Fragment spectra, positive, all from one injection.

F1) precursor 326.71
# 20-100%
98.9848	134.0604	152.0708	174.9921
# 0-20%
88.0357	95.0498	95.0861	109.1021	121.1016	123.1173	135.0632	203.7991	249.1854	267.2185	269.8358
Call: Small ions: 121.1016 C9H13+, 95.0498 C6H7O+. Eluted at 6.7 min.

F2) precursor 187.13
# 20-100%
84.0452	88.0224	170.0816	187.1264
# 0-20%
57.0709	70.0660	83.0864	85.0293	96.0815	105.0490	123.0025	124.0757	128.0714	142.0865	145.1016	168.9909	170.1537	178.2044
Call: Not annotated. Eluted at 6.7 min.

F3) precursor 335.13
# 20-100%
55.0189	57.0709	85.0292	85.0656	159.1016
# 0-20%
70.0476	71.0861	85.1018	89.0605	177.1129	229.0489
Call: Small ions: 89.0605 C4H9O2+, 85.1018 C6H13+, 85.0656 C5H9O+, 85.0292 C4H5O2+, 71.0861 C5H11+, 57.0709 C4H9+, 55.0189 C3H3O+. Eluted at 6.7 min.

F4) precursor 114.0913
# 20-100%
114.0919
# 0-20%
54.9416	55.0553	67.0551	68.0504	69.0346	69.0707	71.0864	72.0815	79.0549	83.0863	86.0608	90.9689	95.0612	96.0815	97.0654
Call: Small ions: 96.0815 C6H10N+, 86.0608 C4H8NO+, 83.0863 C6H11+, 72.0815 C4H10N+, 71.0864 C5H11+, 69.0707 C5H9+, 69.0346 C4H5O+, 68.0504 C4H6N+, 67.0551 C5H7+, 55.0553 C4H7+. Eluted at 6.7 min.

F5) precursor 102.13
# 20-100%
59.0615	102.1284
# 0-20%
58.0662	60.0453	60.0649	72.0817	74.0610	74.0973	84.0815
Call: Small ions: 74.0973 C4H12N+, 58.0662 C3H8N+. Eluted at 6.7 min.

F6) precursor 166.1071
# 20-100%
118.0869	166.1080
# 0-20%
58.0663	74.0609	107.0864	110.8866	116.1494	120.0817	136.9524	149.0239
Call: Small ions: 118.0869 C5H12NO2+, 74.0609 C3H8NO+, 58.0663 C3H8N+. Eluted at 6.7 min.

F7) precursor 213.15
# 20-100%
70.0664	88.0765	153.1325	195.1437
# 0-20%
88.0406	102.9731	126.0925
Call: Not annotated. Eluted at 6.7 min.

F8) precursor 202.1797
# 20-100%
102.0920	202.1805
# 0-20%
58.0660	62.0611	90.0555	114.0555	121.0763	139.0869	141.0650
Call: Small ions: 62.0611 C2H8NO+. Eluted at 6.8 min.

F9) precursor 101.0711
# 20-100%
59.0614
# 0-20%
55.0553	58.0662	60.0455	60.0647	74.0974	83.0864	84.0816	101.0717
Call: Small ions: 60.0455 C2H6NO+, 59.0614 C2H7N2+. Eluted at 6.8 min.

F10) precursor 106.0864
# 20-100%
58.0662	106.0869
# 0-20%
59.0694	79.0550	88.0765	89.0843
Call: Small ions: 88.0765 C4H10NO+, 58.0662 C3H8N+. Eluted at 6.9 min.

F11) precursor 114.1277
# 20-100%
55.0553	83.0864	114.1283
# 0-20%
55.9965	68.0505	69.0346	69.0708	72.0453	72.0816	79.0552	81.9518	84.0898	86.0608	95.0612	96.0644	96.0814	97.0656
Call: Small ions: 83.0864 C6H11+, 69.0708 C5H9+, 55.0553 C4H7+. Eluted at 6.9 min.

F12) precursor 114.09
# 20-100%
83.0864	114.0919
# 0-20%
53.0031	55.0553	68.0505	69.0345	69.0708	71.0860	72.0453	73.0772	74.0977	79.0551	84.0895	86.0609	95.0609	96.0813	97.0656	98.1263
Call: Small ions: 96.0813 C6H10N+, 68.0505 C4H6N+. Eluted at 6.9 min.

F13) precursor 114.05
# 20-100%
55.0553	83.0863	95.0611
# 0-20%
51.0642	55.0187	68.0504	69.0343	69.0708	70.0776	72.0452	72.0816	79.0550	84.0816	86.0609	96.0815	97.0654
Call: Small ions: 69.0708 C5H9+, 55.0553 C4H7+. Eluted at 6.9 min.

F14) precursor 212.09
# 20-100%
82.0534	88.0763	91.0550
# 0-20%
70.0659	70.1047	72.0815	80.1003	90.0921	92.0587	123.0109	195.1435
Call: Small ions: 90.0921 C4H12NO+, 88.0763 C4H10NO+, 72.0815 C4H10N+. Eluted at 6.9 min.

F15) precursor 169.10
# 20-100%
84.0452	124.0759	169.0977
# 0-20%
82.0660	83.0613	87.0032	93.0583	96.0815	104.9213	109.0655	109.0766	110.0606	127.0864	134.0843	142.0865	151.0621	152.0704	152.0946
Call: Small ions: 83.0613 C4H7N2+, 82.0660 C5H8N+. Eluted at 6.9 min.

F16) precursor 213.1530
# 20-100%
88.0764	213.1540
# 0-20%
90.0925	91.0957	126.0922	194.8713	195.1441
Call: Unknown. Eluted at 6.9 min.

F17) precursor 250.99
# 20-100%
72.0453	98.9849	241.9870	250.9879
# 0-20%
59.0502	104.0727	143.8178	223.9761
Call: Likely inorganic or metal-containing ion. Eluted at 6.9 min.

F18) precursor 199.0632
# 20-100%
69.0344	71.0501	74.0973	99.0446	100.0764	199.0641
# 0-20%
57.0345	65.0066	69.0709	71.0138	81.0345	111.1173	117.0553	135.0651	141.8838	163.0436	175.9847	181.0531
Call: Small ions: 81.0345 C5H5O+, 71.0501 C4H7O+, 69.0709 C5H9+, 69.0344 C4H5O+. Eluted at 6.9 min.

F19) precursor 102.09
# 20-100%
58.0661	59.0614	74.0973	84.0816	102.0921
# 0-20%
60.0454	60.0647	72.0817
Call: Small ions: 59.0614 C2H7N2+, 58.0661 C3H8N+. Eluted at 7.0 min.

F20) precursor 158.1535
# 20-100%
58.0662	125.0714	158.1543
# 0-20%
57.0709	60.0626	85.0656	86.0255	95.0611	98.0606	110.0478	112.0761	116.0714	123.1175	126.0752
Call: Small ions: 85.0656 C5H9O+, 58.0662 C3H8N+, 57.0709 C4H9+. Eluted at 7.0 min.

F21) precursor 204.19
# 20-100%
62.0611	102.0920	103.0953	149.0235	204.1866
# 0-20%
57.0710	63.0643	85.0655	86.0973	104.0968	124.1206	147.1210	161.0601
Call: Unassigned. Eluted at 7.0 min.

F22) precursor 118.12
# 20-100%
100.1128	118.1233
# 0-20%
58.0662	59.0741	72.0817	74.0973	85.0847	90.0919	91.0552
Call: Unknown. Eluted at 7.0 min.

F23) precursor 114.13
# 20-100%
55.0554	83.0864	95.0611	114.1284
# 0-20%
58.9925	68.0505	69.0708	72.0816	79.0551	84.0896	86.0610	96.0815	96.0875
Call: Small ions: 83.0864 C6H11+, 55.0554 C4H7+. Eluted at 7.0 min.

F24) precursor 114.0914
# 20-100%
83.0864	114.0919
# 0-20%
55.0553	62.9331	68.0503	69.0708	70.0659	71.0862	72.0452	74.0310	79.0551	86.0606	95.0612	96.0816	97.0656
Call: Small ions: 97.0656 C6H9O+, 96.0816 C6H10N+, 83.0864 C6H11+, 69.0708 C5H9+, 68.0503 C4H6N+, 55.0553 C4H7+. Eluted at 7.1 min.

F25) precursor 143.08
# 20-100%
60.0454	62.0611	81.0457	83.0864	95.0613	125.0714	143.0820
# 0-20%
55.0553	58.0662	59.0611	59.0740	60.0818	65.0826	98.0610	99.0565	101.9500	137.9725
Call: Small ions: 62.0611 C2H8NO+, 60.0818 C3H10N+, 60.0454 C2H6NO+. Eluted at 7.1 min.

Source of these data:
Species: Rhodospirillales_bacterium
Acquired on: Q Exactive
Preparation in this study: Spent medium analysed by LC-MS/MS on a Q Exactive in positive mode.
Material: spent medium
Treatment: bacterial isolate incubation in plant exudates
Strain: URHD0017
Method: Q Exactive, positive mode, LC-MS/MS
Dataset: Avena isolates exudates uptake
